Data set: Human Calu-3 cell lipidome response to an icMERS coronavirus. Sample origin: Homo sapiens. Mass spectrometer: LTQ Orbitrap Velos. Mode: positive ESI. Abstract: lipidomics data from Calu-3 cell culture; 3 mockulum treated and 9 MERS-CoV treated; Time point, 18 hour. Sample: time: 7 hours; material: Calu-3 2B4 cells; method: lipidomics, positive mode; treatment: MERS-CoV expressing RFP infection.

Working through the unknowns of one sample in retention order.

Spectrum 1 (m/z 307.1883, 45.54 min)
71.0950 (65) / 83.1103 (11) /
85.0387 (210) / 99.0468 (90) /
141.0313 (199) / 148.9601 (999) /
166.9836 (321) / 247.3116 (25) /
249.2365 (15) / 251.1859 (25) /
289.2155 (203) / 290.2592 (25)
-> Tentative composition C18H27O4+. This ion alone may not settle the call. Some main peaks are unassigned, so the spectrum may be mixed.

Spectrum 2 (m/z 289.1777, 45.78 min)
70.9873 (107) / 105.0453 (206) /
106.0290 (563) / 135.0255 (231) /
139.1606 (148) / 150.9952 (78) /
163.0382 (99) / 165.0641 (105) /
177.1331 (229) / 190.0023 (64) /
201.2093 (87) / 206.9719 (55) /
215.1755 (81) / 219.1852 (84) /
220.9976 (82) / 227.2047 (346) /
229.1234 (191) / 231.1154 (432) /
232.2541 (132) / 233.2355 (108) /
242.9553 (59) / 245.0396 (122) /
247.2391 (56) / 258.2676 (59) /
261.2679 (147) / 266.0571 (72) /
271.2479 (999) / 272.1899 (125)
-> Tentative composition C18H25O3+. A better scan would help confirm this. Some main peaks are unassigned, so the spectrum may be mixed.

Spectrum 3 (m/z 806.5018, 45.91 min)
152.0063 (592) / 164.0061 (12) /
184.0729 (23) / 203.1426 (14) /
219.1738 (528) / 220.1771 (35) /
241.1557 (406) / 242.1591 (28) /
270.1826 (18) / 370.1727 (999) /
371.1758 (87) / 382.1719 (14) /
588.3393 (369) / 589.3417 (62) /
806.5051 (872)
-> [M+Na]+ of C48H69N3O6; best candidate, uncertain: Irganox 3114, CC(C)(C)c1cc(Cn2c(=O)n(Cc3cc(C(C)(C)C)c(O)c(C(C)(C)C)c3)c(=O)n(Cc3cc(C(C)(C)C)c(O)c(C(C)(C)C)c3)c2=O)cc(C(C)(C)C)c1O. Likely class: Benzene and substituted derivatives.
Chance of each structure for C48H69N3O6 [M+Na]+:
  Irganox 3114, CC(C)(C)c1cc(Cn2c(=O)n(Cc3cc(C(C)(C)C)c(O)c(C(C)(C)C)c3)c(=O)n(Cc3cc(C(C)(C)C)c(O)c(C(C)(C)C)c3)c2=O)cc(C(C)(C)C)c1O 0.51
  not listed 0.49
Fragment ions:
  m/z 152.0063 C3H3N3NaO3+
  m/z 219.1738 C15H23O+
  m/z 241.1557 C15H22NaO+
  m/z 370.1727 C18H25N3NaO4+
  m/z 806.5051 C48H69N3NaO6+ (precursor)

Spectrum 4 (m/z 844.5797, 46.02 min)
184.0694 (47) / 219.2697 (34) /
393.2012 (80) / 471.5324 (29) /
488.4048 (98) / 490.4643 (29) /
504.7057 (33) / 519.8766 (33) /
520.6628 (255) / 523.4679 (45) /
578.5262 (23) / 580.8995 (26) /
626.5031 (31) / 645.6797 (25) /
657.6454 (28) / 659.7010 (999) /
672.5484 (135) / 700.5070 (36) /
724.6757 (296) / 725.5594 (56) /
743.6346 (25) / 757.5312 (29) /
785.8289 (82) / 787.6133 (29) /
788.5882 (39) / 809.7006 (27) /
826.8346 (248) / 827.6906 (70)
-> Tentative composition C49H83NO8P+. Some main peaks are unassigned, so the spectrum may be mixed.

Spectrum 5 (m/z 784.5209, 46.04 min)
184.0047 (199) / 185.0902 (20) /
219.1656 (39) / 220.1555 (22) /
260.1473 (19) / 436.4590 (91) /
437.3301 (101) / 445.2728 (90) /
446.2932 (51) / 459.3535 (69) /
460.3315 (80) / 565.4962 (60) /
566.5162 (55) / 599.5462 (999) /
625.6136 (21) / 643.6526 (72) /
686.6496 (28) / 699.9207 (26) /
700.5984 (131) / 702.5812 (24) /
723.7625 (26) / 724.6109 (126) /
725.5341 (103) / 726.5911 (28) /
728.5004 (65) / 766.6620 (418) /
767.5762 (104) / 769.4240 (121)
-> Tentative composition C48H70N3O6+. This ion alone may not settle the call.

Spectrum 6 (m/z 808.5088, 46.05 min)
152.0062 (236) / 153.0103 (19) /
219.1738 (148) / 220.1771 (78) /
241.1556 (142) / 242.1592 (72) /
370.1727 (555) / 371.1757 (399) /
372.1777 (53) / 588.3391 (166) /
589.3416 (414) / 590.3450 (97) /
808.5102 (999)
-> Tentative composition C48H69N3NaO6+. The selected precursor is its M+2 isotope peak.

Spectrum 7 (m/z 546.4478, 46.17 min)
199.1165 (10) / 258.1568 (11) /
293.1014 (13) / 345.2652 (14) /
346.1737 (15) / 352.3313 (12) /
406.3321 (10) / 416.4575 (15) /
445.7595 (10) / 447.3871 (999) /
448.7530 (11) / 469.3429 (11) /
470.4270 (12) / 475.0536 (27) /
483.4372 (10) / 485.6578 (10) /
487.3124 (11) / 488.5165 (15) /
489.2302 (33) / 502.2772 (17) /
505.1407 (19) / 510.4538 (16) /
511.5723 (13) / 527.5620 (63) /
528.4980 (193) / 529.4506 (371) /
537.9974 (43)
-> Tentative composition C34H60NO4+. A better scan would help confirm this.

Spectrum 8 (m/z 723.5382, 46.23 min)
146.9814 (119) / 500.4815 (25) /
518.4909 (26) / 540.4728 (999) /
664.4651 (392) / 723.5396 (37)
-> A weak lead: SM 34:2;O2, C39H77N2O6P, [M+Na]+.
Fragment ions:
  m/z 146.9814 C2H5NaO4P+
  m/z 540.4728 C34H63NNaO2+
  m/z 664.4651 C36H68NNaO6P+ (loss of C3H9N)
  m/z 723.5396 C39H77N2NaO6P+ (precursor)

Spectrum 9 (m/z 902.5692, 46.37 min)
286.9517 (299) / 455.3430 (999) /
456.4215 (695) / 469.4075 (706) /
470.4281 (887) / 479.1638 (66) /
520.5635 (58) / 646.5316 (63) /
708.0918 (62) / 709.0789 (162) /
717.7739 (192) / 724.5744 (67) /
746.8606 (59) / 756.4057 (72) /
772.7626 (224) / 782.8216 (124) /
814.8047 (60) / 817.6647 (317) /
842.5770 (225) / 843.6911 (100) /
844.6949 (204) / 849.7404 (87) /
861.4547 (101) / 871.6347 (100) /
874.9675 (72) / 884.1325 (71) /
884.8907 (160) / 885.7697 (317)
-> Tentative composition C47H85NO13P+. This ion alone may not settle the call.

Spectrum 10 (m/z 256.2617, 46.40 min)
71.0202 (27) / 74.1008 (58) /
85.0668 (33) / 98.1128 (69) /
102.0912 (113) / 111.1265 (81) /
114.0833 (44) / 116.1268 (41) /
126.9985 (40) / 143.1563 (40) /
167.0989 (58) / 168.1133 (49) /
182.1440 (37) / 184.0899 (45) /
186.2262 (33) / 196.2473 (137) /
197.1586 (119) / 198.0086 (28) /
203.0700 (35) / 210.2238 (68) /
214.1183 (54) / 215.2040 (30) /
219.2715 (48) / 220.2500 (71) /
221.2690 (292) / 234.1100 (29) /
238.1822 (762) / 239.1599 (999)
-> Tentative composition C16H34NO+. Some main peaks are unassigned, so the spectrum may be mixed.

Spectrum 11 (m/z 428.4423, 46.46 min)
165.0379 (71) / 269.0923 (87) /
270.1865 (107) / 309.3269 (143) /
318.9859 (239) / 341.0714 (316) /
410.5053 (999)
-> Ion formula C27H58NO2+; adduct and structure open. A better scan would help confirm this.

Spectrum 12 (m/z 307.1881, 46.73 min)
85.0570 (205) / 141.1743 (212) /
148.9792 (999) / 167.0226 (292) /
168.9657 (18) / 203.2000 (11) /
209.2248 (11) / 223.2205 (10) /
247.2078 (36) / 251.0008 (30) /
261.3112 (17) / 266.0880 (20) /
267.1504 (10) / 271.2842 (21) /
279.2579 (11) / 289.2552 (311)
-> Tentative composition C18H27O4+. This ion alone may not settle the call. Some main peaks are unassigned, so the spectrum may be mixed.

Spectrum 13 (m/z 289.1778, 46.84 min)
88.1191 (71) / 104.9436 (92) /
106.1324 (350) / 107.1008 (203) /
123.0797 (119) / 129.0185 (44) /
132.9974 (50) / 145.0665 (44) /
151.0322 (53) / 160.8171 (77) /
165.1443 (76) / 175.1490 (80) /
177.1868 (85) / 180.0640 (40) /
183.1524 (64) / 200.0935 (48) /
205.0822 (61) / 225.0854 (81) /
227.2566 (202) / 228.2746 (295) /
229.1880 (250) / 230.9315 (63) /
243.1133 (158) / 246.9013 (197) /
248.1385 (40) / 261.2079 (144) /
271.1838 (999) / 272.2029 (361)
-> Tentative composition C18H25O3+. A better scan would help confirm this. Some main peaks are unassigned, so the spectrum may be mixed.

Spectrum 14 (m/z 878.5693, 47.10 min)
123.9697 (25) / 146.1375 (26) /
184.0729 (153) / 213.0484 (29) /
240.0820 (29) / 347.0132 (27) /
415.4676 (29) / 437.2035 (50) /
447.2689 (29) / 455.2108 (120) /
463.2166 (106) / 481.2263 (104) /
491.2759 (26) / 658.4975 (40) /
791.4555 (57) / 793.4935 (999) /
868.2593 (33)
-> Tentative composition C45H85NO13P+. This ion alone may not settle the call.

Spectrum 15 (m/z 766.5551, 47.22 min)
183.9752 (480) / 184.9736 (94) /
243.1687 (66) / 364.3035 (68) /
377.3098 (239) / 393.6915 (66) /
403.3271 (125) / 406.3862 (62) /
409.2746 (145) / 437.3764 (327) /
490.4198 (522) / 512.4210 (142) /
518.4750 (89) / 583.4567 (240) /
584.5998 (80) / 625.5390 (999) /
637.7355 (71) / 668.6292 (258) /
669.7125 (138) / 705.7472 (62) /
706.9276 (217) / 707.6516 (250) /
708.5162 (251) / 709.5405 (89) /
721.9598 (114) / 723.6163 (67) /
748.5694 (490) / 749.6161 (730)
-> Tentative composition C40H81NO10P+. A better scan would help confirm this.
Fragment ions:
  m/z 364.3035 C19H42NO5+
  m/z 512.4210 C30H59NO3P+
  m/z 518.4750 C30H64NO5+
  m/z 583.4567 C34H63O7+
  m/z 625.5390 C38H73O6+
  m/z 708.5162 C37H75NO9P+ (loss of C3H6O)

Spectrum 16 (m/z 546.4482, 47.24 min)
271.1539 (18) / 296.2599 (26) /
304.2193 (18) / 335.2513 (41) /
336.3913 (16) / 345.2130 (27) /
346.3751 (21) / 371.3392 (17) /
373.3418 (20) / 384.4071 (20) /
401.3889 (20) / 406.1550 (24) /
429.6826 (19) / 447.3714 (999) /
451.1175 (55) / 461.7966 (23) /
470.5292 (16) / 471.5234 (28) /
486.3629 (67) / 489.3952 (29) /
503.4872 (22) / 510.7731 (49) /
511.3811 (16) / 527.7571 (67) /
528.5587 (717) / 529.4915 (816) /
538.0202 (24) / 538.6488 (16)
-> Tentative composition C34H60NO4+. A better scan would help confirm this.

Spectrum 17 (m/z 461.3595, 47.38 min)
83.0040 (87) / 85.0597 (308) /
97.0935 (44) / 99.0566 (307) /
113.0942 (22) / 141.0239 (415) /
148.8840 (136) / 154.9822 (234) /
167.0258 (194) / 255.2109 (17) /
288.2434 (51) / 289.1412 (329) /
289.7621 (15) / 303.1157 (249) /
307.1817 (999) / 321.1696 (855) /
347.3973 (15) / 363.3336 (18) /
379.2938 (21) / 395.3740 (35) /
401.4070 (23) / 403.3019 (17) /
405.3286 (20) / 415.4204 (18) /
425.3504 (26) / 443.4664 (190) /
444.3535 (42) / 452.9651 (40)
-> Ion formula C29H49O4+; adduct and structure open. A better scan would help confirm this. Some main peaks are unassigned, so the spectrum may be mixed.

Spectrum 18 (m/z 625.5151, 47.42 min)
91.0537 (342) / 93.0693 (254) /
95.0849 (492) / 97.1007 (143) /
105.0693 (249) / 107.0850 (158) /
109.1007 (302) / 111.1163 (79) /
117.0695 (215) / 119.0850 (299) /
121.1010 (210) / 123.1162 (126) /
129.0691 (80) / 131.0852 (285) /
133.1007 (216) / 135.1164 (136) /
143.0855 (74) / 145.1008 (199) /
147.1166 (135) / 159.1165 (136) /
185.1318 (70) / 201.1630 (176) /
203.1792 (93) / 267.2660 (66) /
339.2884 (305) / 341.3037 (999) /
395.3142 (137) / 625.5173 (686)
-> Tentative composition C41H69O4+.
Fragment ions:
  m/z 91.0537 C7H7+
  m/z 93.0693 C7H9+
  m/z 95.0849 C7H11+
  m/z 97.1007 C7H13+
  m/z 105.0693 C8H9+
  m/z 107.0850 C8H11+
  m/z 109.1007 C8H13+
  m/z 111.1163 C8H15+
  m/z 117.0695 C9H9+
  m/z 119.0850 C9H11+
  m/z 121.1010 C9H13+
  m/z 123.1162 C9H15+
  m/z 129.0691 C10H9+
  m/z 131.0852 C10H11+
  m/z 133.1007 C10H13+
  m/z 135.1164 C10H15+
  m/z 143.0855 C11H11+
  m/z 145.1008 C11H13+
  m/z 147.1166 C11H15+
  m/z 159.1165 C12H15+
  m/z 185.1318 C14H17+
  m/z 201.1630 C15H21+
  m/z 203.1792 C15H23+
  m/z 339.2884 C21H39O3+
  m/z 341.3037 C21H41O3+
  m/z 395.3142 C24H43O4+
  m/z 625.5173 C41H69O4+ (precursor)

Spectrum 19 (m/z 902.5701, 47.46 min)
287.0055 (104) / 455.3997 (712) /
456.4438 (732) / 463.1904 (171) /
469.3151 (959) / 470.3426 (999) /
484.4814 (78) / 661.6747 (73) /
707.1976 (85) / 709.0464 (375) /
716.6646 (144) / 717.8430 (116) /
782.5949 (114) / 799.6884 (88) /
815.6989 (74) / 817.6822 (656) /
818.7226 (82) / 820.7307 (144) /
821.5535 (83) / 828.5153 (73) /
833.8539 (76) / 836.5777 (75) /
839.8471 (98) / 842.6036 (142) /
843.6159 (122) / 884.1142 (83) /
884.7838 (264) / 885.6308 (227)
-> Tentative composition C47H85NO13P+. A better scan would help confirm this.
